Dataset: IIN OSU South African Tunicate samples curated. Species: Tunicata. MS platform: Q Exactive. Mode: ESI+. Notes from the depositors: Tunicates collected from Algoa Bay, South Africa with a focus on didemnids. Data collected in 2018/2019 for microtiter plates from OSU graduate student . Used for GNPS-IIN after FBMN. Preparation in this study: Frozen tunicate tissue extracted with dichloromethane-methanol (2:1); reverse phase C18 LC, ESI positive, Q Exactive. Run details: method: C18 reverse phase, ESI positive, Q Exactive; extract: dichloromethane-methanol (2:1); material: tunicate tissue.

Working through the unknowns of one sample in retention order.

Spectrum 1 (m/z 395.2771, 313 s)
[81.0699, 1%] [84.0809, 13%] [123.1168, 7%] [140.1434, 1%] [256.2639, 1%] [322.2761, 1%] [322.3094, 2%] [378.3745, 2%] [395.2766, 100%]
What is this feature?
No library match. No confident formula. Low-mass fragments fit 140.1434 C9H18N+, 123.1168 C9H15+, 84.0809 C5H10N+, 81.0699 C6H9+. Commonly read as 84.0809 (lysine or pipecolate immonium), though other structures fit.

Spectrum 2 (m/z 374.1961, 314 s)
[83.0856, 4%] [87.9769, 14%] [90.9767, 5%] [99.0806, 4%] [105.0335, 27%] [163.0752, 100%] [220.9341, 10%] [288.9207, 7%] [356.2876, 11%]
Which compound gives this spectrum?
Tentative composition C21H28NO5+. Estimated probability 0.81.
Fragment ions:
  163.0752 C10H11O2+
  105.0335 C7H5O+
  99.0806 C6H11O+
  83.0856 C6H11+
Structure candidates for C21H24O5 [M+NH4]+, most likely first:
  CC(COC(C)C(C)OC(=O)c1ccccc1)OC(=O)c1ccccc1 (in silico): 0.12
  none of these: 0.88

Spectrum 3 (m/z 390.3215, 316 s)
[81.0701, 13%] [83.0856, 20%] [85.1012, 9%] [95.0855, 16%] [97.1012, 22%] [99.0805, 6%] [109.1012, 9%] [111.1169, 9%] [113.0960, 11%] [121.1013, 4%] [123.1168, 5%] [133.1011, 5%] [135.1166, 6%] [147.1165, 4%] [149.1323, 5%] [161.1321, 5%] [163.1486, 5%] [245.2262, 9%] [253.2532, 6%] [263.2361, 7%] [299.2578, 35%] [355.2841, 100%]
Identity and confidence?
Probably MG 18:1;O, C21H40O5, as [M+NH4]+. Estimated probability 0.73.
Fragment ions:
  355.2841 C21H39O4+ (loss of H2O + NH3)
  299.2578 C18H35O3+ (loss of C3H9NO2)
  263.2361 C18H31O+
  253.2532 C17H33O+
  245.2262 C18H29+
  163.1486 C12H19+
  161.1321 C12H17+
  149.1323 C11H17+
  147.1165 C11H15+
  135.1166 C10H15+
  133.1011 C10H13+
  123.1168 C9H15+
  121.1013 C9H13+
  113.0960 C7H13O+
  111.1169 C8H15+
  109.1012 C8H13+
  99.0805 C6H11O+
  97.1012 C7H13+
  95.0855 C7H11+
  85.1012 C6H13+
  83.0856 C6H11+
  81.0701 C6H9+

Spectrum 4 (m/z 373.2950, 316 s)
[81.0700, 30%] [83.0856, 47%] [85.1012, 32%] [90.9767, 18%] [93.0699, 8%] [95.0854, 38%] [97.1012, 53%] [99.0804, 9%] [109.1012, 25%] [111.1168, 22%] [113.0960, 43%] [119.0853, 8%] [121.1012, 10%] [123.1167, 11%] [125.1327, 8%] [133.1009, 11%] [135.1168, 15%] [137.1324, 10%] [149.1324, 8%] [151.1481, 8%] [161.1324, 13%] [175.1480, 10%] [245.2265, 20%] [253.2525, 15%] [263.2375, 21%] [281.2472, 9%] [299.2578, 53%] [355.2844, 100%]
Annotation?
C21H41O5+; most likely C21H40O5 as [M+H]+. No structure assigned. Estimated probability 0.99.
Fragment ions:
  355.2844 C21H39O4+ (loss of H2O)
  299.2578 C18H35O3+ (loss of C3H6O2)
  281.2472 C18H33O2+ (loss of C3H8O3)
  263.2375 C18H31O+
  253.2525 C17H33O+
  245.2265 C18H29+
  175.1480 C13H19+
  161.1324 C12H17+
  151.1481 C11H19+
  149.1324 C11H17+
  137.1324 C10H17+
  135.1168 C10H15+
  133.1009 C10H13+
  125.1327 C9H17+
  123.1167 C9H15+
  121.1012 C9H13+
  119.0853 C9H11+
  113.0960 C7H13O+
  111.1168 C8H15+
  109.1012 C8H13+
  99.0804 C6H11O+
  97.1012 C7H13+
  95.0854 C7H11+
  93.0699 C7H9+
  85.1012 C6H13+
  83.0856 C6H11+
  81.0700 C6H9+

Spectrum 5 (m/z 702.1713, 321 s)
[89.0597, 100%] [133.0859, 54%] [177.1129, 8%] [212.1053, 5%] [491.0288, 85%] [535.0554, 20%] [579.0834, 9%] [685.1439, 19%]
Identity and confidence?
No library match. No confident formula. Mass differences fit NH3 to 685.1439. Low-mass fragments fit 133.0859 C6H13O3+, 89.0597 C4H9O2+. Commonly read as 133.0859 (polyethylene glycol unit), 89.0597 (polyethylene glycol unit), though other structures fit.

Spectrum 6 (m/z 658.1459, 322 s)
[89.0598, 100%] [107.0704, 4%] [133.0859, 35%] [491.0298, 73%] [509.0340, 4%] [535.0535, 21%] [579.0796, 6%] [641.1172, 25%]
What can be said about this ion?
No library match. No confident formula. Mass differences fit NH3 to 641.1172. Low-mass fragments fit 133.0859 C6H13O3+, 89.0598 C4H9O2+. Commonly read as 133.0859 (polyethylene glycol unit), 89.0598 (polyethylene glycol unit), though other structures fit.

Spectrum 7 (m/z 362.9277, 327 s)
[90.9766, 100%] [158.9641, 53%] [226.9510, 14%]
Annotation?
Probably not a sample metabolite as such: salt cluster ion, C5H5O10Na6+. Estimated probability 0.94.

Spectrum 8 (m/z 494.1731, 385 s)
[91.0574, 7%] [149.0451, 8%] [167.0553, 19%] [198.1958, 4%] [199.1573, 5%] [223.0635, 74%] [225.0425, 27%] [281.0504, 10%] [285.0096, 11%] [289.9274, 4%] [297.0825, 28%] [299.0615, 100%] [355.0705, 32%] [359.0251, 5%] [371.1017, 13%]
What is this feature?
Likely siloxane background ion. Estimated probability 0.95.

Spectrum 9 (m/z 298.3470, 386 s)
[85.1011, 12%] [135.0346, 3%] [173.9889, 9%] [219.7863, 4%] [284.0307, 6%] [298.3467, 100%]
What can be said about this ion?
The ion is C20H44N+.

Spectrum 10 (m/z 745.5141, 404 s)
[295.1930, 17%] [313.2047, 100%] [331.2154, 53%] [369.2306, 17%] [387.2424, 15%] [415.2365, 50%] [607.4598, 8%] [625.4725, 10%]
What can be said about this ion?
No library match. Candidate ion formulas, none certain: C39H74N2O9P+ (91% of fragment height).

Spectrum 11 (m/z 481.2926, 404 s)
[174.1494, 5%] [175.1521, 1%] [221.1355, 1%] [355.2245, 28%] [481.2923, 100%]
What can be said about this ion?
C28H42NaO5+; most likely C28H42O5 as [M+Na]+. No structure assigned. Class: Prenol lipids. Another ion of the same compound would help confirm this. Estimated probability 0.89.
Fragment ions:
  481.2923 C28H42NaO5+ precursor
  355.2245 C21H32NaO3+

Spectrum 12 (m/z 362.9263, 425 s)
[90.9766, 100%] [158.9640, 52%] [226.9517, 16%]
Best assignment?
Probably not a sample metabolite as such: salt cluster ion, C5H5O10Na6+. Estimated probability 0.94.

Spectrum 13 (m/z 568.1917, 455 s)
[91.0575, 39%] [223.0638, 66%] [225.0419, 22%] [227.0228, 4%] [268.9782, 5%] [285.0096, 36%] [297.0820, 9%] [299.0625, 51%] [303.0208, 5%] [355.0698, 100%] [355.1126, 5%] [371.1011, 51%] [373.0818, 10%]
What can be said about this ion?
Likely siloxane background ion. Estimated probability 0.95.

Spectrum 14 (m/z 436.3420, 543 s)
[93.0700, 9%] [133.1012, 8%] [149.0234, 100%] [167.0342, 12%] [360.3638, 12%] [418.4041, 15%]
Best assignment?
Tentative composition C26H46NO4+. Estimated probability 0.89.
Fragment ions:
  167.0342 C8H7O4+
  149.0234 C8H5O3+
  133.1012 C10H13+
  93.0700 C7H9+

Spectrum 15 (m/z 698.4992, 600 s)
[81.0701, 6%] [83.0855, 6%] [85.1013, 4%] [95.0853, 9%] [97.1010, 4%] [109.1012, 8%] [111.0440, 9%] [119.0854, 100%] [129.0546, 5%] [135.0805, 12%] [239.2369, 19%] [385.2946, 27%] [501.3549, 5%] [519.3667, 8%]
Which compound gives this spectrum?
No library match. Candidate ion formulas, none certain: C42H68NO7+ (97% of fragment height). If right, neutral C42H67NO7, [M+H]+. Under C42H68NO7+: assigned ions: 519.3667 C31H51O6+, 501.3549 C31H49O5+, 385.2946 C22H41O5+, 239.2369 C16H31O+, 135.0805 C9H11O+, 129.0546 C6H9O3+, 119.0854 C9H11+, 111.0440 C6H7O2+, 109.1012 C8H13+, 97.1010 C7H13+, 95.0853 C7H11+, 85.1013 C6H13+, 83.0855 C6H11+, 81.0701 C6H9+.

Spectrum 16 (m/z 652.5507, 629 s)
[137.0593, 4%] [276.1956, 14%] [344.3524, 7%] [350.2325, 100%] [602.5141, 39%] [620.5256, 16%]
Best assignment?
C39H74NO6+; most likely C39H73NO6 as [M+H]+. No structure assigned. Estimated probability 0.76.
Fragment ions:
  620.5256 C38H70NO5+ (loss of CH4O)
  602.5141 C38H68NO4+ (loss of CH6O2)
  350.2325 C20H32NO4+
  344.3524 C21H46NO2+
  276.1956 C17H26NO2+
  137.0593 C8H9O2+

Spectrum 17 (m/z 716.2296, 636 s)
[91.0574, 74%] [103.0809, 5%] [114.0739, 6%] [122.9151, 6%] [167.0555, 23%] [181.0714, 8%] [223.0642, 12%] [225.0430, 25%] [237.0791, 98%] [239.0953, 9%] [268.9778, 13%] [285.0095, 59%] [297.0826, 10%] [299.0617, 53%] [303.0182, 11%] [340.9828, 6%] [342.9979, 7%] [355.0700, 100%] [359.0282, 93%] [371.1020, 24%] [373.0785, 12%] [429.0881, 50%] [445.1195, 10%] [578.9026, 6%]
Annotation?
Likely siloxane background ion. Estimated probability 0.95.

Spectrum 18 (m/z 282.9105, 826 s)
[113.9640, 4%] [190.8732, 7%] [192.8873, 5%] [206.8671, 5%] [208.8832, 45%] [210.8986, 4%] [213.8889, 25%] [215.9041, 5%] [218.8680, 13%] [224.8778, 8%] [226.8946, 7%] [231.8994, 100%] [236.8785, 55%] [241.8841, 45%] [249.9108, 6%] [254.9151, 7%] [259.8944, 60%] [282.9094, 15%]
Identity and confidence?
Likely inorganic or metal-containing ion. Estimated probability 0.80.

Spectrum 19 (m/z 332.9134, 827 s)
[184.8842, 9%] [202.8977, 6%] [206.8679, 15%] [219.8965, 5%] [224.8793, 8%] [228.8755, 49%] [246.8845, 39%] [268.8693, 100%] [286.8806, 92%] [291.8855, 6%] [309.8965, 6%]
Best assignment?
Likely inorganic or metal-containing ion. Estimated probability 0.80.
